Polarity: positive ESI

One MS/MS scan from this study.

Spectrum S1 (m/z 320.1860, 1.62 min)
55.0548 = 5 C4H7+ / 70.0655 = 25 C4H8N+ / 72.0811 = 52 C4H10N+ / 81.0339 = 11 C5H5O+ / 84.0811 = 15 C5H10N+ / 86.0966 = 36 C5H12N+ / 91.0544 = 4 C7H7+ / 110.0715 = 5 / 120.0808 = 9 C8H10N+ / 121.0649 = 4 C8H9O+ (C10H17NO3 lost) / 128.0531 = 6 / 128.0711 = 10 C6H10NO2+ (C12H16O2 lost) / 129.1025 = 5 / 132.0029 = 4 / 137.0604 = 11 C8H9O2+ (C10H17NO2 lost) / 143.1184 = 9 / 147.1133 = 5 / 159.0283 = 12 / 170.0817 = 4 C8H12NO3+ (C10H14O lost) / 173.0925 = 12 / 179.1175 = 5 / 204.0667 = 5 C11H10NO3+ (C7H16O lost) / 205.0983 = 6 / 229.0861 = 6 / 234.8986 = 5 / 247.9081 = 5 / 302.1767 = 8 / 320.1856 = 100 C18H26NO4+ precursor
Assignment: Best ion formula, uncertain: C18H26NO4+.
